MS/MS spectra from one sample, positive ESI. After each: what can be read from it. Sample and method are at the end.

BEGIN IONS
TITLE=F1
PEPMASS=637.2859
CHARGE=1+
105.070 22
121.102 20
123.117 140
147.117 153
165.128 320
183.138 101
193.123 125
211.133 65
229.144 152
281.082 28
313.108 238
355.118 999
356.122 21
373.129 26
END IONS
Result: Candidate ion formulas, none certain: C32H45O13+ (95% of fragment height). The first would be C32H44O13 as [M+H]+. If C32H45O13+: peaks explained: 355.118 C20H19O6+, 313.108 C18H17O5+, 229.144 C12H21O4+, 211.133 C12H19O3+, 193.123 C12H17O2+, 183.138 C11H19O2+, 165.128 C11H17O+, 147.117 C11H15+, 123.117 C9H15+. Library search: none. It comes off at 682 s.

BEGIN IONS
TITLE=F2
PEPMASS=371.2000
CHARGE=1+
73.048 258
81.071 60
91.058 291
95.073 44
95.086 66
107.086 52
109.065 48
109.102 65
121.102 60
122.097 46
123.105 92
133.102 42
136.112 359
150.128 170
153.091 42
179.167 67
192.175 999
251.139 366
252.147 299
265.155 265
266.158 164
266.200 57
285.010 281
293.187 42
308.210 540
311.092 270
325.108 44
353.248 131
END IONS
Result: Low-mass fragments fit 150.128 C10H16N+, 136.112 C9H14N+, 121.102 C9H13+, 109.102 C8H13+, 107.086 C8H11+, 95.086 C7H11+, 81.071 C6H9+. Candidate ion formulas, none certain: C18H31N2O4S+ (79% of fragment height). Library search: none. It comes off at 697 s.

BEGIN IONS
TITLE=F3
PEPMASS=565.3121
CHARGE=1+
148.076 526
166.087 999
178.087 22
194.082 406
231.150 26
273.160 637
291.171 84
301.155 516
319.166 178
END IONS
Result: Candidate ion formulas, none certain: C29H45N2O9+ (89% of fragment height). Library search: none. It comes off at 680 s.

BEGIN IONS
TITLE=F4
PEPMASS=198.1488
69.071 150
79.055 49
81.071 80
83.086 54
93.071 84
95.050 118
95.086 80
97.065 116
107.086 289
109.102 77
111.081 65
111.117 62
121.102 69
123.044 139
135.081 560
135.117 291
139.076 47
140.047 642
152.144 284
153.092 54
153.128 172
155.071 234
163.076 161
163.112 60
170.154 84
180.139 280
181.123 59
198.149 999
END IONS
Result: The ion is C11H20NO2+. It comes off at 683 s.
Candidates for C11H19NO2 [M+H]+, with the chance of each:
- azacyclododecane-2,12-dione, O=C1CCCCCCCCCC(=O)N1: 0.11
- none of these: 0.89
Peak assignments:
- 69.071: C5H9+
- 79.055: C6H7+
- 81.071: C6H9+
- 83.086: C6H11+
- 93.071: C7H9+
- 95.050: C6H7O+
- 95.086: C7H11+
- 97.065: C6H9O+
- 107.086: C8H11+ (C3H9NO2 lost)
- 109.102: C8H13+ (C3H7NO2 lost)
- 111.081: C7H11O+ (C4H9NO lost)
- 111.117: C8H15+ (C3H5NO2 lost)
- 121.102: C9H13+ (C2H7NO2 lost)
- 135.081: C9H11O+ (C2H9NO lost)
- 135.117: C10H15+ (CH5NO2 lost)
- 139.076: C8H11O2+ (C3H9N lost)
- 152.144: C10H18N+ (CH2O2 lost)
- 153.092: C9H13O2+ (C2H7N lost)
- 153.128: C10H17O+ (CH3NO lost)
- 163.112: C11H15O+ (H2O + NH3 lost)
- 170.154: C10H20NO+ (CO lost)
- 180.139: C11H18NO+ (H2O lost)
- 181.123: C11H17O2+ (NH3 lost)
- 198.149: C11H20NO2+ precursor

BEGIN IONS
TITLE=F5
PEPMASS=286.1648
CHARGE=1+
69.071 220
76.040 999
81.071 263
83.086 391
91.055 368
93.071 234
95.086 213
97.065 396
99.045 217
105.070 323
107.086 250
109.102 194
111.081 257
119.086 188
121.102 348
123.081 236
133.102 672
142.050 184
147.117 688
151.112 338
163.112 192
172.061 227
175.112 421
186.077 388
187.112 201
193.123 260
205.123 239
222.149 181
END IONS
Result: Ion C14H24NO5+, likely [M+H]+ of C14H23NO5; structure open. Likely class: Carboxylic acids and derivatives. It comes off at 687 s.
Peak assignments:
- 69.071: C5H9+
- 76.040: C2H6NO2+
- 81.071: C6H9+
- 83.086: C6H11+
- 91.055: C7H7+
- 93.071: C7H9+
- 95.086: C7H11+
- 97.065: C6H9O+
- 99.045: C5H7O2+
- 105.070: C8H9+
- 107.086: C8H11+
- 109.102: C8H13+
- 111.081: C7H11O+
- 119.086: C9H11+
- 121.102: C9H13+
- 123.081: C8H11O+
- 133.102: C10H13+
- 142.050: C6H8NO3+
- 147.117: C11H15+
- 151.112: C10H15O+
- 163.112: C11H15O+
- 172.061: C7H10NO4+
- 175.112: C12H15O+
- 186.077: C8H12NO4+
- 187.112: C13H15O+ (CH9NO4 lost)
- 193.123: C12H17O2+ (C2H7NO3 lost)
- 205.123: C13H17O2+ (CH7NO3 lost)
- 222.149: C13H20NO2+ (CH2O2 + H2O lost)

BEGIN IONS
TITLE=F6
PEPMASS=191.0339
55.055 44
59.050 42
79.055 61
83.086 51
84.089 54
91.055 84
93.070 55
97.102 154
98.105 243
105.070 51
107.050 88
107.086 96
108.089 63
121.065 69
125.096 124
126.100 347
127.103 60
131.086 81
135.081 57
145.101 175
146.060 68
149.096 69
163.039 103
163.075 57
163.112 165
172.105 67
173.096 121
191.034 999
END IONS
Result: Best ion formula, uncertain: C10H7O4+. This scan alone may not settle the call. It comes off at 668 s.

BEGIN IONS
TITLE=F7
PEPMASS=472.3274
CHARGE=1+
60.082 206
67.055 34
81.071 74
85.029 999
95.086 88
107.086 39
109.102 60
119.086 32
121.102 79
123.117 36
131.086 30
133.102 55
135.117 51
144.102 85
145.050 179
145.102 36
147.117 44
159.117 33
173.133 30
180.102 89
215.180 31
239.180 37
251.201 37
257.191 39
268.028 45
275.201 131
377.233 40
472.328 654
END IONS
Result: Ion C25H46NO7+, likely [M+H]+ of C25H45NO7; structure open. Likely class: Fatty Acyls. It comes off at 682 s.
Peak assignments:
- 60.082: C3H10N+
- 81.071: C6H9+
- 85.029: C4H5O2+
- 95.086: C7H11+
- 109.102: C8H13+
- 121.102: C9H13+
- 133.102: C10H13+
- 135.117: C10H15+
- 144.102: C7H14NO2+
- 145.050: C6H9O4+
- 147.117: C11H15+
- 180.102: C10H14NO2+
- 377.233: C22H33O5+ (C3H13NO2 lost)
- 472.328: C25H46NO7+ precursor

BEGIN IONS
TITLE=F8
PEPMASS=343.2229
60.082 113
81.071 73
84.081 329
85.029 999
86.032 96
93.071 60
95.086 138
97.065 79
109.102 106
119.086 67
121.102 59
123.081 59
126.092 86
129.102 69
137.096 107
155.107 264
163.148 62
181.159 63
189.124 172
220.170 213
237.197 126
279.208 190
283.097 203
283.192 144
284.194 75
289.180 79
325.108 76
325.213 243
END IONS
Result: Best ion formula, uncertain: C17H31N2O5+. This scan alone may not settle the call. It comes off at 704 s.
Peak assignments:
- 60.082: C3H10N+
- 81.071: C6H9+
- 84.081: C5H10N+
- 85.029: C4H5O2+
- 93.071: C7H9+
- 95.086: C7H11+
- 97.065: C6H9O+
- 109.102: C8H13+
- 119.086: C9H11+
- 121.102: C9H13+
- 123.081: C8H11O+
- 126.092: C7H12NO+
- 129.102: C6H13N2O+
- 137.096: C9H13O+
- 155.107: C9H15O2+
- 163.148: C12H19+
- 181.159: C12H21O+
- 189.124: C8H17N2O3+
- 220.170: C14H22NO+
- 237.197: C14H25N2O+
- 279.208: C16H27N2O2+ (CH2O2 + H2O lost)
- 283.192: C16H27O4+ (CH4N2O lost)
- 325.213: C17H29N2O4+ (H2O lost)

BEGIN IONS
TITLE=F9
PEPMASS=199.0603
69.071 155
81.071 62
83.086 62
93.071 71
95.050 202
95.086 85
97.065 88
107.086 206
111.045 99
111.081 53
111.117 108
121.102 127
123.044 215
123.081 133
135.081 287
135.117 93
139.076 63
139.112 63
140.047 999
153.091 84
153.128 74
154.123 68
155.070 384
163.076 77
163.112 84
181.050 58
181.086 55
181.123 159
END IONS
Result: Tentatively Syringic acid, COc1cc(C(=O)O)cc(OC)c1O or a related isomer (C9H10O5, [M+H]+). Likely class: Benzene and substituted derivatives. It comes off at 688 s.
Candidates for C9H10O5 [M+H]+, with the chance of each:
- Syringic acid, COc1cc(C(=O)O)cc(OC)c1O: 0.31
- 3-Hydroxy-4,5-dimethoxybenzoic acid, COc1cc(C(=O)O)cc(O)c1OC: 0.16
- none of these: 0.53
Peak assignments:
- 69.071: C5H9+
- 81.071: C6H9+
- 83.086: C6H11+
- 93.071: C7H9+
- 95.050: C6H7O+
- 97.065: C6H9O+
- 111.045: C6H7O2+ (C3H4O3 lost)
- 111.081: C7H11O+ (C2O4 lost)
- 123.044: C7H7O2+ (C2H4O3 lost)
- 140.047: C7H8O3+•
- 155.070: C8H11O3+ (CO2 lost)
- 181.050: C9H9O4+ (H2O lost)

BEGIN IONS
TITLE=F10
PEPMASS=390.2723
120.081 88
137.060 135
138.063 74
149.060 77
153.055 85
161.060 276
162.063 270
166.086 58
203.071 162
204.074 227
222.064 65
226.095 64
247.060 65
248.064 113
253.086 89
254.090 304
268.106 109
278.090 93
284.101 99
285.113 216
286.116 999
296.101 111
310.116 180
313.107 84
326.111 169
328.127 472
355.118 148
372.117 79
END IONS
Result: Best ion formula, uncertain: C24H37O4+. What was isolated is the M+1 isotope of that ion. It comes off at 706 s.

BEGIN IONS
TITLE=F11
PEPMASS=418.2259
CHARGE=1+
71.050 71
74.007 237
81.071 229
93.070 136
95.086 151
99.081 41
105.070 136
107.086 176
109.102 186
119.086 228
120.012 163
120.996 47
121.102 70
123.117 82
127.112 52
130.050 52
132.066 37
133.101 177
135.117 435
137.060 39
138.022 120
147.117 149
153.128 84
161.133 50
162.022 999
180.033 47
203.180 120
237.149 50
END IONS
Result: Ion C20H36NO6S+, likely [M+H]+ of C20H35NO6S; structure open. It comes off at 689 s.
Candidates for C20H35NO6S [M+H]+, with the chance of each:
- CC(=O)NC(CS(=O)CC=C(C)CCC=C(C)CCC(O)C(C)(C)O)C(=O)O (in silico): 0.15
- none of these: 0.85
Peak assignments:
- 71.050: C4H7O+
- 74.007: C2H4NS+
- 81.071: C6H9+
- 93.070: C7H9+
- 95.086: C7H11+
- 99.081: C6H11O+
- 105.070: C8H9+
- 107.086: C8H11+
- 109.102: C8H13+
- 119.086: C9H11+
- 120.012: C3H6NO2S+
- 120.996: C3H5O3S+
- 121.102: C9H13+
- 123.117: C9H15+
- 127.112: C8H15O+
- 130.050: C5H8NO3+
- 133.101: C10H13+
- 135.117: C10H15+
- 138.022: C3H8NO3S+
- 147.117: C11H15+
- 153.128: C10H17O+
- 161.133: C12H17+
- 162.022: C5H8NO3S+
- 180.033: C5H10NO4S+
- 203.180: C15H23+
- 237.149: C14H21O3+

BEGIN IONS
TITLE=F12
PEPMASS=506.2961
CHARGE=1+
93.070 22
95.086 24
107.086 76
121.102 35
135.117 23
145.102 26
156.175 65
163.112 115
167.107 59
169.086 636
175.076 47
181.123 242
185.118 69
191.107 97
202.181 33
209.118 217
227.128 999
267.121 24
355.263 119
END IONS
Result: Best ion formula, uncertain: C24H44NO10+. It comes off at 666 s.
Peak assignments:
- 107.086: C8H11+
- 156.175: C10H22N+
- 163.112: C11H15O+
- 167.107: C10H15O2+
- 169.086: C9H13O3+
- 175.076: C11H11O2+
- 181.123: C11H17O2+
- 185.118: C10H17O3+
- 191.107: C12H15O2+
- 209.118: C12H17O3+
- 227.128: C12H19O4+

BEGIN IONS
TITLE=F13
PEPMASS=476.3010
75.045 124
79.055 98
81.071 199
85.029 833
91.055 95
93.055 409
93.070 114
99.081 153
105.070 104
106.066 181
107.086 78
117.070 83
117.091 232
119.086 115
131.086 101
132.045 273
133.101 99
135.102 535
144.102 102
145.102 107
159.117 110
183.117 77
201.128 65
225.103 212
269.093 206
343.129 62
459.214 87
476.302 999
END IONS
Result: Best ion formula, uncertain: C27H42NO6+. It comes off at 699 s.
Peak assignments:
- 75.045: C3H7O2+
- 79.055: C6H7+
- 81.071: C6H9+
- 85.029: C4H5O2+
- 91.055: C7H7+
- 93.055: C3H9O3+
- 93.070: C7H9+
- 99.081: C6H11O+
- 105.070: C8H9+
- 106.066: C7H8N+
- 107.086: C8H11+
- 117.070: C9H9+
- 117.091: C6H13O2+
- 119.086: C9H11+
- 131.086: C10H11+
- 132.045: C8H6NO+
- 133.101: C10H13+
- 135.102: C6H15O3+
- 144.102: C7H14NO2+
- 145.102: C11H13+
- 159.117: C12H15+
- 183.117: C14H15+
- 201.128: C14H17O+
- 476.302: C27H42NO6+ precursor

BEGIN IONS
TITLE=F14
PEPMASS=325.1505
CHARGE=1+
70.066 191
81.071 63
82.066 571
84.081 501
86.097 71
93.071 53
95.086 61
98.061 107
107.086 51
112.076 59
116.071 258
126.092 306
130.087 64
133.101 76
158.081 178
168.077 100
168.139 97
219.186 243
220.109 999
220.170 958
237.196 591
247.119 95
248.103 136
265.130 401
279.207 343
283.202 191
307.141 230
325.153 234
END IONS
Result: Ion C14H21N4O5+, likely [M+H]+ of C14H20N4O5; structure open. It comes off at 686 s.
Peak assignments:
- 70.066: C4H8N+
- 81.071: C6H9+
- 82.066: C5H8N+
- 84.081: C5H10N+
- 86.097: C5H12N+
- 93.071: C7H9+
- 95.086: C7H11+
- 98.061: C5H8NO+
- 107.086: C8H11+
- 112.076: C6H10NO+
- 116.071: C5H10NO2+
- 126.092: C7H12NO+
- 130.087: C6H12NO2+
- 133.101: C10H13+
- 158.081: C7H12NO3+
- 168.077: C7H10N3O2+
- 168.139: C10H18NO+
- 220.109: C11H14N3O2+
- 220.170: C12H20N4+•
- 247.119: C12H15N4O2+ (C2H6O3 lost)
- 248.103: C12H14N3O3+ (C2H7NO2 lost)
- 265.130: C12H17N4O3+ (C2H4O2 lost)
- 307.141: C14H19N4O4+ (H2O lost)
- 325.153: C14H21N4O5+ precursor

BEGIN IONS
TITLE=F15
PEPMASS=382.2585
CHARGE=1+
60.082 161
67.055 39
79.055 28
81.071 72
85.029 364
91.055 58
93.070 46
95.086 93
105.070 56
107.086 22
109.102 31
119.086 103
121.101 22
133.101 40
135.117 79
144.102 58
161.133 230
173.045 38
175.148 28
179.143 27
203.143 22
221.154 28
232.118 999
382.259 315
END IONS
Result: Ion C21H36NO5+, likely [M+H]+ of C21H35NO5; structure open. Likely class: Fatty Acyls. It comes off at 686 s.
Peak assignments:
- 60.082: C3H10N+
- 81.071: C6H9+
- 85.029: C4H5O2+
- 91.055: C7H7+
- 93.070: C7H9+
- 95.086: C7H11+
- 105.070: C8H9+
- 119.086: C9H11+
- 133.101: C10H13+
- 135.117: C10H15+
- 144.102: C7H14NO2+
- 161.133: C12H17+
- 232.118: C10H18NO5+
- 382.259: C21H36NO5+ precursor

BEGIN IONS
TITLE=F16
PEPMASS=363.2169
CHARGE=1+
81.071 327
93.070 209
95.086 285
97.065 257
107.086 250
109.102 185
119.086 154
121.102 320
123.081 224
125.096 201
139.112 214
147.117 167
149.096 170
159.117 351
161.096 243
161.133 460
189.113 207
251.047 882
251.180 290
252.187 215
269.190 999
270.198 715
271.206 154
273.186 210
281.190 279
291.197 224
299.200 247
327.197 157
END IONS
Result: Ion C21H31O5+, likely [M+H]+ of C21H30O5; structure open. Likely class: Steroids and steroid derivatives. It comes off at 675 s.
Candidates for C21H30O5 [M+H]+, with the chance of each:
- 5beta-Dihydroaldosterone, CC12CCC(=O)CC1CCC1C2C(O)CC2(C=O)C(C(=O)CO)CCC12: 0.11
- CC12CCC(=O)C=C1CCC1C2C(O)CC2(C)C(C(O)C(=O)O)CCC12: 0.05
- CC1=C2CC(=O)CCC2(C)C2C(O)CC3(C)C(CCC3(O)C(=O)O)C2C1: 0.04
- none of these: 0.80
Peak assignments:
- 81.071: C6H9+
- 93.070: C7H9+
- 95.086: C7H11+
- 97.065: C6H9O+
- 107.086: C8H11+
- 109.102: C8H13+
- 119.086: C9H11+
- 121.102: C9H13+
- 123.081: C8H11O+
- 125.096: C8H13O+
- 139.112: C9H15O+
- 147.117: C11H15+
- 149.096: C10H13O+
- 159.117: C12H15+
- 161.096: C11H13O+
- 161.133: C12H17+
- 189.113: C9H17O4+
- 251.180: C19H23+
- 252.187: C19H24+•
- 269.190: C19H25O+ (C2H6O4 lost)
- 270.198: C19H26O+•
- 271.206: C19H27O+ (C2H4O4 lost)
- 273.186: C18H25O2+ (C3H6O3 lost)
- 281.190: C20H25O+ (CH6O4 lost)
- 291.197: C18H27O3+ (C3H4O2 lost)
- 299.200: C20H27O2+ (CH2O2 + H2O lost)
- 327.197: C21H27O3+ (2 H2O lost)

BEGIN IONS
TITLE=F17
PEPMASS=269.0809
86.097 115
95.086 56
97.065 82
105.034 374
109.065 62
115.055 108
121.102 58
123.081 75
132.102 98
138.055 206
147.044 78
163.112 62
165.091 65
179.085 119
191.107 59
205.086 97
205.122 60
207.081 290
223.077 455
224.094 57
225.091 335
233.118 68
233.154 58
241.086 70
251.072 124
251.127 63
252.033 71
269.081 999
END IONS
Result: Precursor loses H2O to 251.072, CO to 241.086, CO2 to 225.091, CH2O2 to 223.077. Low-mass fragments fit 115.055 C9H7+, 97.065 C6H9O+, 95.086 C7H11+, 86.097 C5H12N+. Often a marker: 86.097 (leucine or isoleucine immonium); isomers are possible. Candidate ion formulas, none certain: C8H17N2O6S+ (70% of fragment height). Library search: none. It comes off at 700 s.

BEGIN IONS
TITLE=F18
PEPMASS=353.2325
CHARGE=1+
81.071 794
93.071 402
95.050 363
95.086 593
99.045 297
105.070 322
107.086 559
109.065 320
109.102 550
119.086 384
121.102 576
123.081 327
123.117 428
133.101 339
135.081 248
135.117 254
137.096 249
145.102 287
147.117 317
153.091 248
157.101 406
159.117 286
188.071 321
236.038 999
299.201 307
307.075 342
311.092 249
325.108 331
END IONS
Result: Ion C20H33O5+, likely [M+H]+ of C20H32O5; structure open. It comes off at 706 s.
Peak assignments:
- 81.071: C6H9+
- 93.071: C7H9+
- 95.050: C6H7O+
- 95.086: C7H11+
- 99.045: C5H7O2+
- 105.070: C8H9+
- 107.086: C8H11+
- 109.065: C7H9O+
- 109.102: C8H13+
- 119.086: C9H11+
- 121.102: C9H13+
- 123.081: C8H11O+
- 123.117: C9H15+
- 133.101: C10H13+
- 135.081: C9H11O+
- 135.117: C10H15+
- 137.096: C9H13O+
- 145.102: C11H13+
- 147.117: C11H15+
- 153.091: C9H13O2+
- 157.101: C12H13+
- 159.117: C12H15+
- 299.201: C20H27O2+ (3 H2O lost)

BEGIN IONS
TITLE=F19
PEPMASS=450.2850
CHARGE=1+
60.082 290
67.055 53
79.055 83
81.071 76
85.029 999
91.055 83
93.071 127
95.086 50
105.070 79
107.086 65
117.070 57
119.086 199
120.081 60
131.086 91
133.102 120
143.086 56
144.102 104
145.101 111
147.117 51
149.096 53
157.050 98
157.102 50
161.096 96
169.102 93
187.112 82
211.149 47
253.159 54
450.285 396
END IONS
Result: Tentatively the lipid CAR 18:5;O2 (C25H39NO6, [M+H]+). It comes off at 677 s.
Peak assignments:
- 60.082: C3H10N+
- 67.055: C5H7+
- 79.055: C6H7+
- 81.071: C6H9+
- 85.029: C4H5O2+
- 91.055: C7H7+
- 93.071: C7H9+
- 95.086: C7H11+
- 105.070: C8H9+
- 107.086: C8H11+
- 117.070: C9H9+
- 119.086: C9H11+
- 120.081: C8H10N+
- 131.086: C10H11+
- 133.102: C10H13+
- 143.086: C11H11+
- 144.102: C7H14NO2+
- 145.101: C11H13+
- 147.117: C11H15+
- 149.096: C10H13O+
- 157.050: C7H9O4+
- 157.102: C12H13+
- 161.096: C11H13O+
- 169.102: C13H13+
- 187.112: C13H15O+
- 211.149: C16H19+
- 450.285: C25H40NO6+ precursor

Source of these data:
Organism: Mus musculus
Mass spectrometer: Q-Exactive
Study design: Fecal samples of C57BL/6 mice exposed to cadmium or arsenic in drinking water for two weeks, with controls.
Material: feces
Strain: C57BL/6
Time: 2 weeks exposure
Medium: drinking water
Method: nanoLC Q-Exactive positive DDA
Dataset: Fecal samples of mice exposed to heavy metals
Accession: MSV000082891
